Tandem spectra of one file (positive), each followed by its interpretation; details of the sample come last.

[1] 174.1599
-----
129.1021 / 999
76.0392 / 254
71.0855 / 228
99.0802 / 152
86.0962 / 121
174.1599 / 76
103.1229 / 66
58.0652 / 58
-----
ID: Best ion formula, uncertain: C8H20N3O+. Elutes at 4.3 min.
Peak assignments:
58.0652 = C3H8N+ (C5H12N2O lost)
71.0855 = C5H11+ (C3H9N3O lost)
86.0962 = C5H12N+ (C3H8N2O lost)
99.0802 = C6H11O+ (C2H9N3 lost)
103.1229 = C5H15N2+ (C3H5NO lost)
129.1021 = C6H13N2O+ (C2H7N lost)
174.1599 = precursor

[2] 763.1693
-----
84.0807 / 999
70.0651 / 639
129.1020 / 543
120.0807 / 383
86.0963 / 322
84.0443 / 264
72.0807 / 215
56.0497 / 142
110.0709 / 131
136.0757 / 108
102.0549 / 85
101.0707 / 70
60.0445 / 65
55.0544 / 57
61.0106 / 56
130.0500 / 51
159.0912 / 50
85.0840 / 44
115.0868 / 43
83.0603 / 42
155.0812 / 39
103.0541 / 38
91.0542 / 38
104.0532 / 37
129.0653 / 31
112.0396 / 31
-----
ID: Fragments with one fitting formula: 136.0757 C8H10NO+, 130.0500 C5H8NO3+, 129.1020 C6H13N2O+, 120.0807 C8H10N+, 110.0709 C5H8N3+, 102.0549 C4H8NO2+, 101.0707 C4H9N2O+, 86.0963 C5H12N+, 84.0807 C5H10N+, 84.0443 C4H6NO+, 72.0807 C4H10N+, 70.0651 C4H8N+, 60.0445 C2H6NO+, 56.0497 C3H6N+, 55.0544 C4H7+. Possible markers: 120.0807 (phenylalanine immonium), 86.0963 (leucine or isoleucine immonium), 84.0807 (lysine or pipecolate immonium). No confident formula. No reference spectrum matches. Elutes at 4.3 min.

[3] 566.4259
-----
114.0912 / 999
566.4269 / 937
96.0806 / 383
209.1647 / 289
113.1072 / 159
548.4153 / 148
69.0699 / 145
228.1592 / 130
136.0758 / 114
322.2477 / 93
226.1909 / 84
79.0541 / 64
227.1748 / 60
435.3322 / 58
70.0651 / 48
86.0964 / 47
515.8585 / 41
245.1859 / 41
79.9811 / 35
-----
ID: Best ion formula, uncertain: C30H56N5O5+. Class: Lactams. Elutes at 4.4 min.
Peak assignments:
69.0699 = C5H9+
70.0651 = C4H8N+
79.0541 = C6H7+
86.0964 = C5H12N+
96.0806 = C6H10N+
113.1072 = C6H13N2+
114.0912 = C6H12NO+
136.0758 = C8H10NO+
209.1647 = C12H21N2O+
226.1909 = C12H24N3O+
227.1748 = C12H23N2O2+
228.1592 = C12H22NO3+
245.1859 = C12H25N2O3+
322.2477 = C18H32N3O2+
435.3322 = C24H43N4O3+ (C6H13NO2 lost)
548.4153 = C30H54N5O4+ (H2O lost)
566.4269 = precursor
Possible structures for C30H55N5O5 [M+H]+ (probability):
0.48 O=C1CCCCCNC(=O)CCCCCNC(=O)CCCCCNC(=O)CCCCCNC(=O)CCCCCN1
0.52 not listed

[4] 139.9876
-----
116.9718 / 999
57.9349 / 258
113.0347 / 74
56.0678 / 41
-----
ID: Likely inorganic or metal-containing ion. Elutes at 4.4 min.

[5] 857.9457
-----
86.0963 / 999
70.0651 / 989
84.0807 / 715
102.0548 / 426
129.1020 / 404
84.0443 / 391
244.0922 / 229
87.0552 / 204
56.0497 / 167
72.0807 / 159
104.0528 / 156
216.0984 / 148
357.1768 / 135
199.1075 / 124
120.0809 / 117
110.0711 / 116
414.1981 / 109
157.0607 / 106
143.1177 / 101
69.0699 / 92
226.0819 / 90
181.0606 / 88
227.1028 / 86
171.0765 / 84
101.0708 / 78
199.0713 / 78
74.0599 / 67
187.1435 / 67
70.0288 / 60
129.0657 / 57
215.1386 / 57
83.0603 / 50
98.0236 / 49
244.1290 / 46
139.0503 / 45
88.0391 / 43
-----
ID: Fragments with one fitting formula: 171.0765 C7H11N2O3+, 157.0607 C6H9N2O3+, 143.1177 C7H15N2O+, 129.1020 C6H13N2O+, 129.0657 C5H9N2O2+, 120.0809 C8H10N+, 110.0711 C5H8N3+, 102.0548 C4H8NO2+, 101.0708 C4H9N2O+, 87.0552 C3H7N2O+, 86.0963 C5H12N+, 84.0807 C5H10N+, 84.0443 C4H6NO+, 74.0599 C3H8NO+, 72.0807 C4H10N+, 70.0651 C4H8N+, 70.0288 C3H4NO+, 69.0699 C5H9+, 56.0497 C3H6N+. Possible markers: 86.0963 (leucine or isoleucine immonium), 84.0807 (lysine or pipecolate immonium), 84.0443 (glutamate or glutamine fragment). No confident formula. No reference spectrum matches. Elutes at 4.4 min.

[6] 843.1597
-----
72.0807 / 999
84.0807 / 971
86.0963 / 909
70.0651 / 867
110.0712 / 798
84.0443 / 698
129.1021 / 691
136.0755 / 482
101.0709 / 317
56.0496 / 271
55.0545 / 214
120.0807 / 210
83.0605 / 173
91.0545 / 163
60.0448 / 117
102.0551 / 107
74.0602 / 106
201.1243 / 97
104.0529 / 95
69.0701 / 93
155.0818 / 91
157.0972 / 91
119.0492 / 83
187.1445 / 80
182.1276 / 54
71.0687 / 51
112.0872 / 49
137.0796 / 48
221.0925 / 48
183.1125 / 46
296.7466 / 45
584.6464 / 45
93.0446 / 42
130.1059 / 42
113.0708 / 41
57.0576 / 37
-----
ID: Fragments with one fitting formula: 157.0972 C7H13N2O2+, 155.0818 C7H11N2O2+, 136.0755 C8H10NO+, 129.1021 C6H13N2O+, 120.0807 C8H10N+, 110.0712 C5H8N3+, 102.0551 C4H8NO2+, 101.0709 C4H9N2O+, 91.0545 C7H7+, 86.0963 C5H12N+, 84.0807 C5H10N+, 84.0443 C4H6NO+, 83.0605 C4H7N2+, 74.0602 C3H8NO+, 72.0807 C4H10N+, 70.0651 C4H8N+, 69.0701 C5H9+, 60.0448 C2H6NO+, 56.0496 C3H6N+, 55.0545 C4H7+. Possible markers: 136.0755 (tyrosine immonium), 120.0807 (phenylalanine immonium), 110.0712 (histidine immonium). No confident formula. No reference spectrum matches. Elutes at 4.4 min.

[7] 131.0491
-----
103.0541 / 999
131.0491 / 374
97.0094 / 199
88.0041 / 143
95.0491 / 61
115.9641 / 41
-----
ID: [M+H-H2O]+ of C9H8O2; best candidate, uncertain: Cinnamic acid, O=C(O)C=Cc1ccccc1. Elutes at 4.5 min.
Peak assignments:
103.0541 = C8H7+ (CO lost)
131.0491 = precursor
Possible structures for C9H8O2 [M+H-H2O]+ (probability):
0.68 Cinnamic acid, O=C(O)C=Cc1ccccc1
0.32 not listed

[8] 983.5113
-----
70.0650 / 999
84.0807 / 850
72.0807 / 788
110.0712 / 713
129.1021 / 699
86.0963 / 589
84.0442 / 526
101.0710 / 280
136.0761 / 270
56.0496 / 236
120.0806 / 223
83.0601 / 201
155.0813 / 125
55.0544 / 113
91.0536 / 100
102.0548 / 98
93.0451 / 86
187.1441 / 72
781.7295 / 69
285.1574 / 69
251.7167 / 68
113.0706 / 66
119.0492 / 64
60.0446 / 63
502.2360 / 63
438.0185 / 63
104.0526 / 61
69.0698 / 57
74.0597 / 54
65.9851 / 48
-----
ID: Fragments with one fitting formula: 155.0813 C7H11N2O2+, 136.0761 C8H10NO+, 129.1021 C6H13N2O+, 120.0806 C8H10N+, 113.0706 C5H9N2O+, 110.0712 C5H8N3+, 102.0548 C4H8NO2+, 101.0710 C4H9N2O+, 93.0451 C5H5N2+, 91.0536 C7H7+, 86.0963 C5H12N+, 84.0807 C5H10N+, 84.0442 C4H6NO+, 83.0601 C4H7N2+, 74.0597 C3H8NO+, 72.0807 C4H10N+, 70.0650 C4H8N+, 69.0698 C5H9+, 60.0446 C2H6NO+, 56.0496 C3H6N+, 55.0544 C4H7+. Possible markers: 136.0761 (tyrosine immonium), 120.0806 (phenylalanine immonium), 110.0712 (histidine immonium). No confident formula. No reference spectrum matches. Elutes at 4.5 min.

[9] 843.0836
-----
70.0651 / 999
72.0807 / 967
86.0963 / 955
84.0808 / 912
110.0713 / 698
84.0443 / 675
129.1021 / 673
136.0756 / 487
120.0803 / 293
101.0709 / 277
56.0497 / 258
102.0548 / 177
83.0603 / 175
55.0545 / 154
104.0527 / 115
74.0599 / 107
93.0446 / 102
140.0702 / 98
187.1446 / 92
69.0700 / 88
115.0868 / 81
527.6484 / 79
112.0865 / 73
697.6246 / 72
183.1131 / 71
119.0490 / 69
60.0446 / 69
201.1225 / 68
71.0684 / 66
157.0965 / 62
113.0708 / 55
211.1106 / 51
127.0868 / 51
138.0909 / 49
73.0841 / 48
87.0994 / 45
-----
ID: Fragments with one fitting formula: 157.0965 C7H13N2O2+, 140.0702 C7H10NO2+, 136.0756 C8H10NO+, 129.1021 C6H13N2O+, 127.0868 C6H11N2O+, 120.0803 C8H10N+, 115.0868 C5H11N2O+, 113.0708 C5H9N2O+, 112.0865 C5H10N3+, 110.0713 C5H8N3+, 102.0548 C4H8NO2+, 101.0709 C4H9N2O+, 93.0446 C5H5N2+, 86.0963 C5H12N+, 84.0808 C5H10N+, 84.0443 C4H6NO+, 83.0603 C4H7N2+, 74.0599 C3H8NO+, 72.0807 C4H10N+, 70.0651 C4H8N+, 69.0700 C5H9+, 60.0446 C2H6NO+, 56.0497 C3H6N+, 55.0545 C4H7+. Possible markers: 136.0756 (tyrosine immonium), 120.0803 (phenylalanine immonium), 110.0713 (histidine immonium). No confident formula. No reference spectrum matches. Elutes at 4.5 min.

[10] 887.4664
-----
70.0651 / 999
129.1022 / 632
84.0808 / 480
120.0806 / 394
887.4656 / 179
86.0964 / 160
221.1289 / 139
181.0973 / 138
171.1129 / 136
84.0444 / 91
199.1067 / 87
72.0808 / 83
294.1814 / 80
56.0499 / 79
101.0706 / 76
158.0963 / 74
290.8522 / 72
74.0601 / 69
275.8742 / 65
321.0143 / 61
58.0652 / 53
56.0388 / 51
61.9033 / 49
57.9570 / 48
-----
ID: Fragments with one fitting formula: 171.1129 C8H15N2O2+, 158.0963 C11H12N+, 129.1022 C6H13N2O+, 120.0806 C8H10N+, 101.0706 C4H9N2O+, 86.0964 C5H12N+, 84.0808 C5H10N+, 84.0444 C4H6NO+, 74.0601 C3H8NO+, 72.0808 C4H10N+, 70.0651 C4H8N+, 58.0652 C3H8N+, 56.0499 C3H6N+. Possible markers: 120.0806 (phenylalanine immonium), 86.0964 (leucine or isoleucine immonium), 84.0808 (lysine or pipecolate immonium). No confident formula. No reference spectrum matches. Elutes at 4.5 min.

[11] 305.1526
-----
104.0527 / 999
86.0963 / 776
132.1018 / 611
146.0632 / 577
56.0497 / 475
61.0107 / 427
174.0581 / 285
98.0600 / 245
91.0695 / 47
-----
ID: [M+H]+ of C13H24N2O4S; a weak lead is N-acetyl-methionyl-leucine, CSCCC(NC(C)=O)C(=O)NC(CC(C)C)C(=O)O or something close to it. Class: Carboxylic acids and derivatives. Elutes at 4.6 min.
Peak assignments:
56.0497 = C3H6N+
61.0107 = C2H5S+
86.0963 = C5H12N+
98.0600 = C5H8NO+
104.0527 = C4H10NS+
132.1018 = C6H14NO2+ (C7H11NO2S lost)
146.0632 = C6H12NOS+ (C7H13NO3 lost)
174.0581 = C7H12NO2S+ (C6H13NO2 lost)
Possible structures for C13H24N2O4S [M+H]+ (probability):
0.42 N-acetyl-methionyl-leucine, CSCCC(NC(C)=O)C(=O)NC(CC(C)C)C(=O)O
0.10 N-acetyl-methionyl-isoleucine, CCC(C)C(NC(=O)C(CCSC)NC(C)=O)C(=O)O
0.48 not listed

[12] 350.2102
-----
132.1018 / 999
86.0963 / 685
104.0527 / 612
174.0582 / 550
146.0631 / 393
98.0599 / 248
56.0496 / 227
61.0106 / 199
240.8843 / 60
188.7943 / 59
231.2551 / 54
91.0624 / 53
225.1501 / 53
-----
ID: Tentative formulas, best first: C15H32N3O4S+ 0.73. The first would be C15H31N3O4S as [M+H]+. Assuming C15H32N3O4S+: fragment formulas: 174.0582 C7H12NO2S+, 146.0631 C6H12NOS+, 132.1018 C6H14NO2+, 104.0527 C4H10NS+, 98.0599 C5H8NO+, 86.0963 C5H12N+, 61.0106 C2H5S+, 56.0496 C3H6N+. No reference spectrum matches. Elutes at 4.6 min.

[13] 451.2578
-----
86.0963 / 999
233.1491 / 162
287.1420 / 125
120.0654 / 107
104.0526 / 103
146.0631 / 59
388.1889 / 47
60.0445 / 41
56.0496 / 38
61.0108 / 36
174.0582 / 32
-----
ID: Tentative formulas, best first: C19H39N4O6S+ 0.52. The first would be C19H38N4O6S as [M+H]+. Assuming C19H39N4O6S+: assigned ions: 388.1889 C17H30N3O5S+, 287.1420 C13H23N2O3S+, 233.1491 C10H21N2O4+, 146.0631 C6H12NOS+, 120.0654 C4H10NO3+, 104.0526 C4H10NS+, 86.0963 C5H12N+, 60.0445 C2H6NO+. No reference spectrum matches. Elutes at 4.6 min.

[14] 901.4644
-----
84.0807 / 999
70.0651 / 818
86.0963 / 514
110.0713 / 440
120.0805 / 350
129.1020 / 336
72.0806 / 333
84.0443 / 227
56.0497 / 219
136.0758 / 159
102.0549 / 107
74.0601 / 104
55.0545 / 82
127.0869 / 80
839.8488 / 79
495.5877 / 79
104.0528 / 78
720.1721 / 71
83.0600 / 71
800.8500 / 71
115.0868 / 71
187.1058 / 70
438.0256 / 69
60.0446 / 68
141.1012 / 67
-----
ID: Best ion formula, uncertain: C41H66N8NaO13+. This ion alone may not settle the call. Elutes at 4.6 min.
Peak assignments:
55.0545 = C4H7+
56.0497 = C3H6N+
60.0446 = C2H6NO+
70.0651 = C4H8N+
72.0806 = C4H10N+
74.0601 = C3H8NO+
83.0600 = C4H7N2+
84.0443 = C4H6NO+
84.0807 = C5H10N+
86.0963 = C5H12N+
102.0549 = C4H8NO2+
110.0713 = C5H8N3+
115.0868 = C5H11N2O+
120.0805 = C8H10N+
127.0869 = C6H11N2O+
129.1020 = C6H13N2O+
136.0758 = C8H10NO+
141.1012 = C7H13N2O+

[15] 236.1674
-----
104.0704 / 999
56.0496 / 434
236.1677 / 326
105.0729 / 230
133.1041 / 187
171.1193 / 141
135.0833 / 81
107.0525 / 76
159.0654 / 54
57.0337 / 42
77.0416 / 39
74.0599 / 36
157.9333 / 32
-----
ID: Tentative formulas, best first: C11H26NO2S+ 0.84. The first would be C11H25NO2S as [M+H]+. Assuming C11H26NO2S+: assigned ions: 171.1193 C10H19S+, 135.0833 C6H15OS+, 133.1041 C7H17S+, 107.0525 C4H11OS+, 104.0704 C4H10NO2+, 57.0337 C3H5O+, 56.0496 C3H6N+. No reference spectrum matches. Elutes at 4.6 min.

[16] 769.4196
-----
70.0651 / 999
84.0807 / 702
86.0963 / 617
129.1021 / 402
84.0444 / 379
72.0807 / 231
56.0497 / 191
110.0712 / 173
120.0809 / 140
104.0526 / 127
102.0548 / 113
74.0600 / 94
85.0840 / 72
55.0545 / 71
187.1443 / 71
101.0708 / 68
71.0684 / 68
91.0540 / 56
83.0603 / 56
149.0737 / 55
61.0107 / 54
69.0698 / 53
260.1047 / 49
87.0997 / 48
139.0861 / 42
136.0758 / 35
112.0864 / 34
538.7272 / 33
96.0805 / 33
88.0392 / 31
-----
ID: Fragments with one fitting formula: 129.1021 C6H13N2O+, 120.0809 C8H10N+, 110.0712 C5H8N3+, 102.0548 C4H8NO2+, 101.0708 C4H9N2O+, 91.0540 C7H7+, 86.0963 C5H12N+, 84.0807 C5H10N+, 84.0444 C4H6NO+, 83.0603 C4H7N2+, 74.0600 C3H8NO+, 72.0807 C4H10N+, 70.0651 C4H8N+, 69.0698 C5H9+, 56.0497 C3H6N+, 55.0545 C4H7+. Possible markers: 110.0712 (histidine immonium), 86.0963 (leucine or isoleucine immonium), 84.0807 (lysine or pipecolate immonium). No confident formula. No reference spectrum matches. Elutes at 4.6 min.

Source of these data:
Sample origin: Mus musculus
MS platform: Q Exactive
This injection: material: kidney; extract: 70% methanol; genotype: wild type
Data set: BAAT knockout mouse metabolome
